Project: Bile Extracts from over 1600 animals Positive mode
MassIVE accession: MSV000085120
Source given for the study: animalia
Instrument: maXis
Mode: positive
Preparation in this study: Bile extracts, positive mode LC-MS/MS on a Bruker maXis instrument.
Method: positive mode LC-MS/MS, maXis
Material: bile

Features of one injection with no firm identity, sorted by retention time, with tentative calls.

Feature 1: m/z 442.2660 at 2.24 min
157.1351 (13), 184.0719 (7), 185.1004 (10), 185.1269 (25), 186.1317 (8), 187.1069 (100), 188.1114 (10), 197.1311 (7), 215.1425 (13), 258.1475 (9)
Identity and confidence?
Likely formula C20H35N5O6 ([M+H]+, ion C20H36N5O6+). Class: Polypeptides. A better scan would help confirm this.
Peak formulas, by exact mass: 215.1425 = C15H19O+ | 197.1311 = C15H17+ | 187.1069 = C8H15N2O3+ | 184.0719 = C7H10N3O3+

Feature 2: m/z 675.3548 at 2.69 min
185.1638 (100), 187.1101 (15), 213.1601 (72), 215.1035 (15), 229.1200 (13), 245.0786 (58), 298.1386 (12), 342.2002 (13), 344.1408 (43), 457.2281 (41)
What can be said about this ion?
Ion formula probably C29H51N6O12+.
Possible structures for C29H50N6O12 [M+H]+ (probability): CC(C)CC(NC(=O)C(N)CC(=O)O)C(=O)NC(CCC(=O)O)C(=O)NC(C(=O)NC(C(=O)NC(C(=O)O)C(C)O)C(C)C)C(C)C, p=9% | CCC(C)C(NC(=O)C(N)CO)C(=O)NC(C(=O)NC(C(=O)NC(CCC(=O)O)C(=O)NC(CC(=O)O)C(=O)O)C(C)C)C(C)CC (in silico), p=5% | CCC(C)C(NC(=O)C(N)C(C)C)C(=O)NC(C(=O)NC(CCC(=O)O)C(=O)NC(CC(=O)O)C(=O)NC(C(=O)O)C(C)C)C(C)O (in silico), p=3% | something else, p=83%
Peak formulas, by exact mass: 298.1386 = C13H20N3O5+ | 229.1200 = C11H13N6+ | 213.1601 = C11H21N2O2+ | 185.1638 = C10H21N2O+

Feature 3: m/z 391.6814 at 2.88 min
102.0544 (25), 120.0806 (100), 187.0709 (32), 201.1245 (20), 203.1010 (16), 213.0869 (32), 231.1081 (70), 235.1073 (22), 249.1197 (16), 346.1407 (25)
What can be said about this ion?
Low-mass fragments fit 120.0806 C8H10N+, 102.0544 C4H8NO2+. Often a marker: 120.0806 (phenylalanine immonium); isomers are possible. Formula: undetermined. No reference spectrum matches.

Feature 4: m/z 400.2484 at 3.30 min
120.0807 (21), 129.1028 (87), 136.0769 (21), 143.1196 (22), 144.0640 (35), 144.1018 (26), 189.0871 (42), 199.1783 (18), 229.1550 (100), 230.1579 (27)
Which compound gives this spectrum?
Low-mass fragments fit 129.1028 C6H13N2O+, 120.0807 C8H10N+. Often a marker: 120.0807 (phenylalanine immonium); isomers are possible. Formula: undetermined. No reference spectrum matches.

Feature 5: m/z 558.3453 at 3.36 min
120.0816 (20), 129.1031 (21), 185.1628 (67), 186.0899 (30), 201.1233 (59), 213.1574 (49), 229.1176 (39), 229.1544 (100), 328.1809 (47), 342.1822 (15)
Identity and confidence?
Low-mass fragments fit 129.1031 C6H13N2O+, 120.0816 C8H10N+. Often a marker: 120.0816 (phenylalanine immonium); isomers are possible. Formula: undetermined. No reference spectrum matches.

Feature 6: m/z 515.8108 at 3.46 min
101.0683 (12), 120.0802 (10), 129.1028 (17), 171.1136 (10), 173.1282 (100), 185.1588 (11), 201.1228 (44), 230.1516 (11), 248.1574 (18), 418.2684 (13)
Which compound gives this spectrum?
Low-mass fragments fit 129.1028 C6H13N2O+, 120.0802 C8H10N+. Formula: undetermined. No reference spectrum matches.

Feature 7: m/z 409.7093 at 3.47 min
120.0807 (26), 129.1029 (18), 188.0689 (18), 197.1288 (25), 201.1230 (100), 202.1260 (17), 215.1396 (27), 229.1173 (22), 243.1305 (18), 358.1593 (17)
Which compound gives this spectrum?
Low-mass fragments fit 129.1029 C6H13N2O+, 120.0807 C8H10N+. Often a marker: 120.0807 (phenylalanine immonium); isomers are possible. Formula: undetermined. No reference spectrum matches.

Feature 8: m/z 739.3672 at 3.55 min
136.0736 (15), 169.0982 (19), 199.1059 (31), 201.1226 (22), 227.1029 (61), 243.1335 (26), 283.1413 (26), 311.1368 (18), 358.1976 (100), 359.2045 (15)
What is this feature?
Likely formula C37H50N6O10 ([M+H]+, ion C37H51N6O10+). Class: Polypeptides.
Peak formulas, by exact mass: 358.1976 = C16H28N3O6+ | 201.1226 = C9H17N2O3+

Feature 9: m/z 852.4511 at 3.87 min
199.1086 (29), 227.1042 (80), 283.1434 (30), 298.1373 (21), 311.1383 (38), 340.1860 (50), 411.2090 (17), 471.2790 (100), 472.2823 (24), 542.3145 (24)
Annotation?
Ion formula probably C43H62N7O11+.
Peak formulas, by exact mass: 311.1383 = C18H19N2O3+ | 283.1434 = C17H19N2O2+ | 227.1042 = C11H11N6+ | 199.1086 = C9H15N2O3+

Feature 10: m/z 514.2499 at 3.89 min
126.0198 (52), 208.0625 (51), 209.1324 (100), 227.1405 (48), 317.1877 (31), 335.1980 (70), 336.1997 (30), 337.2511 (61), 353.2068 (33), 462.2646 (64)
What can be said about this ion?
Formula: undetermined. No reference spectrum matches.

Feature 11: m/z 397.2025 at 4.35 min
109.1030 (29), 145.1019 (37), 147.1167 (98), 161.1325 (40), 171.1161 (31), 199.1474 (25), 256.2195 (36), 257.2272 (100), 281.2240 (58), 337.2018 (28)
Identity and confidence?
Low-mass fragments fit 171.1161 C13H15+, 161.1325 C12H17+, 147.1167 C11H15+, 145.1019 C11H13+. Formula: undetermined. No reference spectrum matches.

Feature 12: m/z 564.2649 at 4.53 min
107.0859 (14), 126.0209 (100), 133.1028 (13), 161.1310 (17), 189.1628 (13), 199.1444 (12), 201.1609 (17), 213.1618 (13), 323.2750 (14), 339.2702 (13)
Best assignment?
Likely formula C26H45NO8S2 ([M+H]+, ion C26H46NO8S2+). Class: Steroids and steroid derivatives.
Possible structures for C26H45NO8S2 [M+H]+ (probability): taurolithocholate sulfate, CC(CCC(=O)NCCS(=O)(=O)O)C1CCC2C3CCC4CC(OS(=O)(=O)O)CCC4(C)C3CCC12C, p=47% | CC(CCC(=O)NCCS(=O)(=O)O)C1CCC2C3C(O)CC4CC(S(=O)(=O)O)CCC4(C)C3CCC12C, p=15% | something else, p=38%
Peak formulas, by exact mass: 339.2702 = C21H39OS+ | 213.1618 = C16H21+ | 189.1628 = C14H21+ | 161.1310 = C12H17+ | 126.0209 = C2H8NO3S+ | 107.0859 = C8H11+

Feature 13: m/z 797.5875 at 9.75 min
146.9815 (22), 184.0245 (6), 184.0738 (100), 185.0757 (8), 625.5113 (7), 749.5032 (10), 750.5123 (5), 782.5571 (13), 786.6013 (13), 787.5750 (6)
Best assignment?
Ion formula probably C45H83NO8P+.

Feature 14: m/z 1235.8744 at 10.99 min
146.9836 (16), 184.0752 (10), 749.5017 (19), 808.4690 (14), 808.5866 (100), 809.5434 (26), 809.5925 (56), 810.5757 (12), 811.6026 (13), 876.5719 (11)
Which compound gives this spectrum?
Ion formula probably C62H115N12O13+. Another ion of the same compound would help confirm this.
Peak formulas, by exact mass: 184.0752 = C12H10NO+
